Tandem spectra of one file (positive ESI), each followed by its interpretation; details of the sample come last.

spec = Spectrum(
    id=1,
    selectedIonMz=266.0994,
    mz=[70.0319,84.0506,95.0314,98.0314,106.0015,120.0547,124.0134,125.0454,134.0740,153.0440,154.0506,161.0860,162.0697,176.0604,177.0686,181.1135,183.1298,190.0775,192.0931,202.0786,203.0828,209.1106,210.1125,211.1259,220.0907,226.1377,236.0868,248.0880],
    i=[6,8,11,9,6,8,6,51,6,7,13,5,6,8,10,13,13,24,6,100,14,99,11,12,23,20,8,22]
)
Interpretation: Mass differences fit H2O to 248.0880. Low-mass fragments fit 154.0506 C7H8NO3+. No formula scored well. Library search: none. Elutes at 61 s.

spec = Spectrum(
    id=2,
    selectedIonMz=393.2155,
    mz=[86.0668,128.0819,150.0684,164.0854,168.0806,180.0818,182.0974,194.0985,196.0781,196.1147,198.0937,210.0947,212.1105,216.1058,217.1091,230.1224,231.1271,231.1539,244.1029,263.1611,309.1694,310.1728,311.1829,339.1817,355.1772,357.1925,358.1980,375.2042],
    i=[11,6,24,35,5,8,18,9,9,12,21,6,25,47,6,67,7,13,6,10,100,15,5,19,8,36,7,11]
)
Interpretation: Mass differences fit H2O to 375.2042, 2 H2O to 357.1925, 3 H2O to 339.1817. No formula scored well. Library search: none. Elutes at 54 s.

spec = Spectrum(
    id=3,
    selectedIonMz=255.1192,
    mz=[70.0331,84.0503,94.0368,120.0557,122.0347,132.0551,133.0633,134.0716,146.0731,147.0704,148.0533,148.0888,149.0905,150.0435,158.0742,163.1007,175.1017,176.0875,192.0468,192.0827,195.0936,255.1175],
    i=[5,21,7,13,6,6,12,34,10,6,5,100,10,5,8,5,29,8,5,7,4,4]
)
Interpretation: Low-mass fragments fit 132.0551 C7H6N3+, 122.0347 C5H4N3O+. No formula scored well. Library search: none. Elutes at 55 s.

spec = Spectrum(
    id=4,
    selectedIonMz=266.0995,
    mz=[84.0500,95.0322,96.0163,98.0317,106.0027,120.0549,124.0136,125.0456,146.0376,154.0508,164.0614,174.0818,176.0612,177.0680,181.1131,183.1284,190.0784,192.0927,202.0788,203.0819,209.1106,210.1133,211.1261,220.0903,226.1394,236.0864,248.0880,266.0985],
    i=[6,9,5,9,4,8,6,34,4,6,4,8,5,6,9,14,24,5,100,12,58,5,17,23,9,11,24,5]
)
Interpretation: Mass differences fit H2O to 248.0880. Low-mass fragments fit 120.0549 C6H6N3+. No formula scored well. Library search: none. Elutes at 57 s.

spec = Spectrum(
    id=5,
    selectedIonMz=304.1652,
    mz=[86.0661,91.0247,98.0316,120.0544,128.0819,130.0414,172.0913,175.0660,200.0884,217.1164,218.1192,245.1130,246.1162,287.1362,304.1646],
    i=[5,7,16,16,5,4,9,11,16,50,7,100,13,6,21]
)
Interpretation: Likely magnesium adduct ion: MgC14H29O3Cl+. Elutes at 59 s.

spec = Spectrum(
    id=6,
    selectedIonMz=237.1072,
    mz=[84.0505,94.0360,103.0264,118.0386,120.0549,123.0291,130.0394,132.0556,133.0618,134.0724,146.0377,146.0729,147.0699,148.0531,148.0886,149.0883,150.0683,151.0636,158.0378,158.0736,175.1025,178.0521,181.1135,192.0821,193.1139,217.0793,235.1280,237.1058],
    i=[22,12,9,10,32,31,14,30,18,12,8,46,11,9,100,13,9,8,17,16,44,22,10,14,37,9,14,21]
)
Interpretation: Low-mass fragments fit 130.0394 C7H4N3+, 120.0549 C6H6N3+. No formula scored well. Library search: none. Elutes at 51 s.

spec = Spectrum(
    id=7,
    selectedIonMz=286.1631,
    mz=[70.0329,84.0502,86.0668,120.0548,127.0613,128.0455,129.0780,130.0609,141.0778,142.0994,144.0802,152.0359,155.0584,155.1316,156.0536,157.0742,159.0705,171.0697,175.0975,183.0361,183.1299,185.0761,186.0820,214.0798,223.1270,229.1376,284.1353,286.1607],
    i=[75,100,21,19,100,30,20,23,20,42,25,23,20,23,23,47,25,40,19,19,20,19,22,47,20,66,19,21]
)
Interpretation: Low-mass fragments fit 144.0802 C10H10N+, 120.0548 C6H6N3+. No formula scored well. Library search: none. Elutes at 82 s.

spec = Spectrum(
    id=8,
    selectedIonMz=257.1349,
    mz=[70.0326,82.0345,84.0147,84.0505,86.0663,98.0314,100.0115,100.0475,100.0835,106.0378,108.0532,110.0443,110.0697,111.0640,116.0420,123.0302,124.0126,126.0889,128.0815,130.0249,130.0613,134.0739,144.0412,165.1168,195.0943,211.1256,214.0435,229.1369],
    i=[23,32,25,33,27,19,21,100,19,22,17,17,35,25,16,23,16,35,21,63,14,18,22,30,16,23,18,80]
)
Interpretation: Low-mass fragments fit 128.0815 C5H10N3O+. No formula scored well. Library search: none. Elutes at 80 s.

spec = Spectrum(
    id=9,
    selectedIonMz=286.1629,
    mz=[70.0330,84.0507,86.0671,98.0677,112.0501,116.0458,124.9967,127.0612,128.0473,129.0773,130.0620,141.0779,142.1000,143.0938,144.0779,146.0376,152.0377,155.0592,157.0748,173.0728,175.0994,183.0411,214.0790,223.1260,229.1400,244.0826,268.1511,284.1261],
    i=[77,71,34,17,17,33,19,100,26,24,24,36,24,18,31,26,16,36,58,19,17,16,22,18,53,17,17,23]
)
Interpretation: Mass differences fit H2O to 268.1511. Low-mass fragments fit 112.0501 C4H6N3O+. No formula scored well. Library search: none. Elutes at 77 s.

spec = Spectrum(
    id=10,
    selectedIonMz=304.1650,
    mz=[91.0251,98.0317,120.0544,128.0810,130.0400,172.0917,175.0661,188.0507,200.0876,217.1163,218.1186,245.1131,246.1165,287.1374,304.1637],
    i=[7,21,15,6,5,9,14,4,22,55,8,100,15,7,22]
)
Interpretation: Likely magnesium adduct ion: MgC14H29O3Cl+. Elutes at 60 s.

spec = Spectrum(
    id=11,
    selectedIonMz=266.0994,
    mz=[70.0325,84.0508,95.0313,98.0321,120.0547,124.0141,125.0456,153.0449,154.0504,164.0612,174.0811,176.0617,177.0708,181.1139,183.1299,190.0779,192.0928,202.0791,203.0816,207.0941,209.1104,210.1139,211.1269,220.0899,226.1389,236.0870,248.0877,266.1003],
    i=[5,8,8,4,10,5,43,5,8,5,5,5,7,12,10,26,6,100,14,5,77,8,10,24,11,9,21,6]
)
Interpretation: Mass differences fit H2O to 248.0877. Low-mass fragments fit 154.0504 C7H8NO3+, 120.0547 C6H6N3+. No formula scored well. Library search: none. Elutes at 59 s.

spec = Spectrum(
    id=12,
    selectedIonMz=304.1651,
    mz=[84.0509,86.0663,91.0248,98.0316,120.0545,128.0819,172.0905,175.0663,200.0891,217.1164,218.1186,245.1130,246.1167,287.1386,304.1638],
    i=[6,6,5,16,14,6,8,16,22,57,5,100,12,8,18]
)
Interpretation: Likely magnesium adduct ion: MgC14H29O3Cl+. Elutes at 56 s.

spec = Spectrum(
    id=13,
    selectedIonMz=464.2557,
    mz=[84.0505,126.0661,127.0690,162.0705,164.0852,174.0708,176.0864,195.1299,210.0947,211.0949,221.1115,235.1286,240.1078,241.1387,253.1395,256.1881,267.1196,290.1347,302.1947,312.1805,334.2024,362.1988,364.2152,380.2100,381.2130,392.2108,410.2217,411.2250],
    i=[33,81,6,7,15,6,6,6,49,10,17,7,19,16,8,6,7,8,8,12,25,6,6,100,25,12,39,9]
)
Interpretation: Mass differences fit 3 H2O to 410.2217. Low-mass fragments fit 126.0661 C5H8N3O+. No formula scored well. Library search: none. Elutes at 78 s.

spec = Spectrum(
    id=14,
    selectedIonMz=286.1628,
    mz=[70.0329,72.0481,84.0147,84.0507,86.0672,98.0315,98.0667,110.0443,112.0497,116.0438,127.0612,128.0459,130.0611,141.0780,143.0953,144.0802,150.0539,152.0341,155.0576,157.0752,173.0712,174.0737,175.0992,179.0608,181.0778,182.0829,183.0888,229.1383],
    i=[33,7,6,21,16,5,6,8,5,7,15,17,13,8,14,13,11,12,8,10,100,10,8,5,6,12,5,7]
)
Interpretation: Low-mass fragments fit 144.0802 C10H10N+. No formula scored well. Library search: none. Elutes at 58 s.

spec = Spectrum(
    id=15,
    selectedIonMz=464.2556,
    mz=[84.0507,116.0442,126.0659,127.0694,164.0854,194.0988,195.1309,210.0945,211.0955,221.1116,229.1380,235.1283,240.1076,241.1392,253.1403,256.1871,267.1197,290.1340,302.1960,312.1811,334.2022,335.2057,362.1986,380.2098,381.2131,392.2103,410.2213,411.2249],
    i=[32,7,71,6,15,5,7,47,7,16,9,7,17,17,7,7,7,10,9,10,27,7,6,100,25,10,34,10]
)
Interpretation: Mass differences fit 3 H2O to 410.2213. Low-mass fragments fit 126.0659 C5H8N3O+. No formula scored well. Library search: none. Elutes at 73 s.

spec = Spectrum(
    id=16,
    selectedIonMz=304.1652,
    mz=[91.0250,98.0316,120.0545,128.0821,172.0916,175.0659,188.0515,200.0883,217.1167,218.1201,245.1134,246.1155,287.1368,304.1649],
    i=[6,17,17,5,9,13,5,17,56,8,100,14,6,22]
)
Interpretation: Likely magnesium adduct ion: MgC14H29O3Cl+. Elutes at 57 s.

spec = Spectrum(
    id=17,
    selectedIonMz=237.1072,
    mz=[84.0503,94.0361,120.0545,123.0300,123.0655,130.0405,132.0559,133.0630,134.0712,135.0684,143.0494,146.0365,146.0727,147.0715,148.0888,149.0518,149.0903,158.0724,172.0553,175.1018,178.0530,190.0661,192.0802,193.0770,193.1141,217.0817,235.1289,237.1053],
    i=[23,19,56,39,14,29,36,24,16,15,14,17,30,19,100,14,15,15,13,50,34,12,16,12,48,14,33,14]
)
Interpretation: No formula scored well. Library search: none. Elutes at 53 s.

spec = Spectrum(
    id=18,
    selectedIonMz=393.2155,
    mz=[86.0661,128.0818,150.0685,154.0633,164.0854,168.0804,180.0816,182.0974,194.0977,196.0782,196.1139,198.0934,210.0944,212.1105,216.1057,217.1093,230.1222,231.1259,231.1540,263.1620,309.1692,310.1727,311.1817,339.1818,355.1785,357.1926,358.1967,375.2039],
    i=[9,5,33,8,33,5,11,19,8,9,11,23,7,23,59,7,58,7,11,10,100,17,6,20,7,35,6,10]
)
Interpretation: Mass differences fit H2O to 375.2039, 2 H2O to 357.1926, 3 H2O to 339.1818. Low-mass fragments fit 128.0818 C5H10N3O+. No formula scored well. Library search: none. Elutes at 55 s.

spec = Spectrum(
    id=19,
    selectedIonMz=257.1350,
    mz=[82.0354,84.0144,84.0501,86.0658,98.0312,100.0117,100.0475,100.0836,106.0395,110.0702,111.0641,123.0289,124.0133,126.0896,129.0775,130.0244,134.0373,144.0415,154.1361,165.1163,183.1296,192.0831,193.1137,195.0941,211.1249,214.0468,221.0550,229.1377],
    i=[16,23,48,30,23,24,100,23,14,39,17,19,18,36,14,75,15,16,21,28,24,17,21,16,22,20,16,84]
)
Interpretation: Low-mass fragments fit 106.0395 C5H4N3+. No formula scored well. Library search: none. Elutes at 78 s.

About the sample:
Sample origin: Amycolatopsis sp. AA4
Acquired on: impact HD
Study design: Amycolatopsis sp. AA4 was grown on ISP2 agar and extracted to profile its metabolites by LC-MS/MS. Culture extracts are run alongside uninoculated medium controls, analysis blanks and pooled QC samples.
Preparation in this study: Culture on ISP2 agar 4 days, extracted with 50% MeOH/water, freeze-dried and resuspended; UltiMate 3000 UPLC, Kinetex 1.7 um C18 column, Bruker Maxis Impact Q-TOF, ESI positive.
Sample metadata: method: C18 reversed phase, positive ESI, Q-TOF (impact HD); medium: ISP2 agar; genome: CP024894; extract: 50% methanol in water; time: 4 days; strain: AA4
Dataset: Amycolatopsis sp AA4 - small dataset
